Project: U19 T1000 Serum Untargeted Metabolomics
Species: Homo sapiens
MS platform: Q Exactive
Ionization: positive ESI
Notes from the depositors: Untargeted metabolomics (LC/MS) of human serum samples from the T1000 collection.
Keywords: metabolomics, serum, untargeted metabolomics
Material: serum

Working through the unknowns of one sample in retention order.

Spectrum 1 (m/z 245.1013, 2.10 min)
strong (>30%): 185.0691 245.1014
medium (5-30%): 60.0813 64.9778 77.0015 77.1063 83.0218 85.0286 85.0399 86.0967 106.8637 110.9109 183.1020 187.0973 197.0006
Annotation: Best ion formula, uncertain: C10H14N4NaO2+.
Peak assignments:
60.0813 C3H10N+ (C7H4N3NaO2 lost)
85.0286 C4H5O2+ (C6H9N4Na lost)
85.0399 C3H5N2O+ (C7H9N2NaO lost)
86.0967 C5H12N+ (C5H2N3NaO2 lost)
185.0691 C9H10N2NaO+ (CH4N2O lost)
245.1014 precursor

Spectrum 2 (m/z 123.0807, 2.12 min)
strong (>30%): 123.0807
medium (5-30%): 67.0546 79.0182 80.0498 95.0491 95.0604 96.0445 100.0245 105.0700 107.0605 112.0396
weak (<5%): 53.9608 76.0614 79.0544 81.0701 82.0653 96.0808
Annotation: C8H11O+; most likely C8H10O as [M+H]+. No structure assigned.

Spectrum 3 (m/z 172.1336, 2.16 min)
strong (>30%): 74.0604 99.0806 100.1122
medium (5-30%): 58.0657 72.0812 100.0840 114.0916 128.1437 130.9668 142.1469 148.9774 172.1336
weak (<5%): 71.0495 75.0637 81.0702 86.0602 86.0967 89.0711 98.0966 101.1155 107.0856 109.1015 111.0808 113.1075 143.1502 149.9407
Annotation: C9H18NO2+; most likely C9H17NO2 as [M+H]+. No structure assigned.
Peak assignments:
58.0657 C3H8N+ (C6H10O2 lost)
72.0812 C4H10N+ (C5H8O2 lost)
74.0604 C3H8NO+ (C6H10O lost)
99.0806 C6H11O+ (C3H7NO lost)
100.1122 C6H14N+ (C3H4O2 lost)
114.0916 C6H12NO+ (C3H6O lost)
128.1437 C8H18N+ (CO2 lost)
172.1336 precursor

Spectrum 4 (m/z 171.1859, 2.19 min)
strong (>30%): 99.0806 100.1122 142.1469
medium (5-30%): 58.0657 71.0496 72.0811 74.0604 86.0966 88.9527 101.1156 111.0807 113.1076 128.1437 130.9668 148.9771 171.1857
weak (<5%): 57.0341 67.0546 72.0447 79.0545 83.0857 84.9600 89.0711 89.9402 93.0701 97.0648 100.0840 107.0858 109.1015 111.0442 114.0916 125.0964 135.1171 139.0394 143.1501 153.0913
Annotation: C10H23N2+; most likely C10H22N2 as [M+H]+. No structure assigned.
Peak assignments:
58.0657 C3H8N+ (C7H15N lost)
72.0811 C4H10N+ (C6H13N lost)
86.0966 C5H12N+ (C5H11N lost)
93.0701 C7H9+ (C3H14N2 lost)
100.1122 C6H14N+ (C4H9N lost)
113.1076 C6H13N2+ (C4H10 lost)
128.1437 C8H18N+ (C2H5N lost)
171.1857 precursor

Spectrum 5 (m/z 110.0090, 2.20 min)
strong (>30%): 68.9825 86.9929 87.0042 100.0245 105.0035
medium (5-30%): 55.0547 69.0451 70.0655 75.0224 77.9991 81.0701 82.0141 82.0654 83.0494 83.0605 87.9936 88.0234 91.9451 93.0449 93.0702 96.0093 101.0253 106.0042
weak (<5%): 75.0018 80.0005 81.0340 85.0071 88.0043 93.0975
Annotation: Reads as magnesium adduct ion (MgC3H4NO2+).

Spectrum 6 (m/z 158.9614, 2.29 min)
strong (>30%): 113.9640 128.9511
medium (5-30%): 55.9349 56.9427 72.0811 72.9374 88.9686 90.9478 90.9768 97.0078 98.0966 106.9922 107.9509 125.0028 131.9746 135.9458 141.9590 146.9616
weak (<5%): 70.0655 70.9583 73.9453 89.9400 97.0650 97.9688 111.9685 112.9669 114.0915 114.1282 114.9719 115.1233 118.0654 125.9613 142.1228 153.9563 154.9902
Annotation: Reads as inorganic or metal-containing ion.

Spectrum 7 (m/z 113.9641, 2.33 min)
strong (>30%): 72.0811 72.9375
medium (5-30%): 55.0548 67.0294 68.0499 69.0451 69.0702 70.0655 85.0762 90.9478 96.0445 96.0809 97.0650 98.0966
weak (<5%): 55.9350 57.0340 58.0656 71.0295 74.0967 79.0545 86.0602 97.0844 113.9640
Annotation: Unknown.

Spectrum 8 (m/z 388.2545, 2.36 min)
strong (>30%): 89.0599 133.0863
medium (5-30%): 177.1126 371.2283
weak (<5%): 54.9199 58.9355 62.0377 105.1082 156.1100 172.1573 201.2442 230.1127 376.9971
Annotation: Likely Octaethylene glycol, OCCOCCOCCOCCOCCOCCOCCOCCO (C16H34O9, [M+NH4]+). Likely class: Organooxygen compounds.
Ranked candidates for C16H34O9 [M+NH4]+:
Octaethylene glycol, OCCOCCOCCOCCOCCOCCOCCOCCO 89%
other 11%
Peak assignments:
89.0599 C4H9O2+ (*CCOCCO)
133.0863 C6H13O3+ (*CCOCCOCCO)
177.1126 C8H17O4+ (*CCOCCOCCOCCO)
371.2283 C16H35O9+ (NH3 lost)

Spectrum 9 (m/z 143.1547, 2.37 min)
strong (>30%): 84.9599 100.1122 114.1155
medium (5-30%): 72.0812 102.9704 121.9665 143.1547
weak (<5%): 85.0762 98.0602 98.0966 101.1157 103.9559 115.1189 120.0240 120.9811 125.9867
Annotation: C8H19N2+; most likely C8H18N2 as [M+H]+. No structure assigned. Some main peaks are unassigned, so the spectrum may be mixed.

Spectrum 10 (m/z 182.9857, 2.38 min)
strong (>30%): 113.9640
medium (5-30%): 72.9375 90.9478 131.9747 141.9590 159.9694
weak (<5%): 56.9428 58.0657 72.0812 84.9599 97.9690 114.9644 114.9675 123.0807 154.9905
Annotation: Reads as inorganic or metal-containing ion.

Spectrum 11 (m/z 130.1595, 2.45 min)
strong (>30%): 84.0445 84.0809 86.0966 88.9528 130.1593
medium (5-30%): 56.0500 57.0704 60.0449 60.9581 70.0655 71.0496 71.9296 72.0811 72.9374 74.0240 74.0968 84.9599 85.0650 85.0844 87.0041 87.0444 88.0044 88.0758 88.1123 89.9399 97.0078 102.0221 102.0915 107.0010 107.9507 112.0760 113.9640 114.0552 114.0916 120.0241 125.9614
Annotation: Best ion formula, uncertain: C8H20N+. A better scan would help confirm this.

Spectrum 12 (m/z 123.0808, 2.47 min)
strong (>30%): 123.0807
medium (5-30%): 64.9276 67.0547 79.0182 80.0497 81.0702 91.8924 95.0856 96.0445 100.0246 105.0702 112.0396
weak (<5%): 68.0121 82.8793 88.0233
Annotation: C8H11O+; most likely C8H10O as [M+H]+. No structure assigned.

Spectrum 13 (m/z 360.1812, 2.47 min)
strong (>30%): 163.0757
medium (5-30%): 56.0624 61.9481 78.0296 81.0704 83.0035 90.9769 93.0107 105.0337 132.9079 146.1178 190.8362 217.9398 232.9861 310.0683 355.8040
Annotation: The ion is C20H26NO5+. A better scan would help confirm this.
Peak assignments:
81.0704 C6H9+
105.0337 C7H5O+
146.1178 C7H16NO2+
163.0757 C10H11O2+ (C10H15NO3 lost)

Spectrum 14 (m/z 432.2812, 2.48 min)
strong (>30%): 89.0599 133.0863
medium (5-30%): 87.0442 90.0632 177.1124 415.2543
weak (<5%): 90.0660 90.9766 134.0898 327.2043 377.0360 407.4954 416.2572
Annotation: Likely Nonaethylene glycol, OCCOCCOCCOCCOCCOCCOCCOCCOCCO (C18H38O10, [M+NH4]+). Likely class: Organooxygen compounds.
Ranked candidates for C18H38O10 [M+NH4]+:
Nonaethylene glycol, OCCOCCOCCOCCOCCOCCOCCOCCOCCO 86%
other 14%
Peak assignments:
87.0442 C4H7O2+
89.0599 C4H9O2+ (*CCOCCO)
133.0863 C6H13O3+ (*CCOCCOCCO)
177.1124 C8H17O4+ (*CCOCCOCCOCCO)
415.2543 C18H39O10+ (NH3 lost)

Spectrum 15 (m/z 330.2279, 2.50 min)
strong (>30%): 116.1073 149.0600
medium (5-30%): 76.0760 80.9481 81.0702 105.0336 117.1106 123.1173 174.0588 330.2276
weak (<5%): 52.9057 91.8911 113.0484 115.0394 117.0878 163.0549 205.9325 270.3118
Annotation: Best ion formula, uncertain: C17H32NO5+. A better scan would help confirm this.
Peak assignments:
76.0760 C3H10NO+
81.0702 C6H9+
105.0336 C7H5O+
116.1073 C6H14NO+
123.1173 C9H15+
149.0600 C9H9O2+ (C8H23NO3 lost)
330.2276 precursor

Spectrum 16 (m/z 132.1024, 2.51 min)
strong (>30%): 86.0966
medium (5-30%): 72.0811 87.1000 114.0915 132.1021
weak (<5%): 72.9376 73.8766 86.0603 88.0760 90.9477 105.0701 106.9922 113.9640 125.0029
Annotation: Tentatively Leucine, CC(C)CC(N)C(=O)O or a related isomer (C6H13NO2, [M+H]+). Likely class: Carboxylic acids and derivatives.
Ranked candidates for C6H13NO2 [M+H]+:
Leucine, CC(C)CC(N)C(=O)O 58%
Isoleucine, CCC(C)C(N)C(=O)O 10%
other 32%
Peak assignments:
72.0811 C4H10N+ (C2H4O2 lost)
86.0966 C5H12N+ (CH2O2 lost)
114.0915 C6H12NO+ (H2O lost)
132.1021 precursor
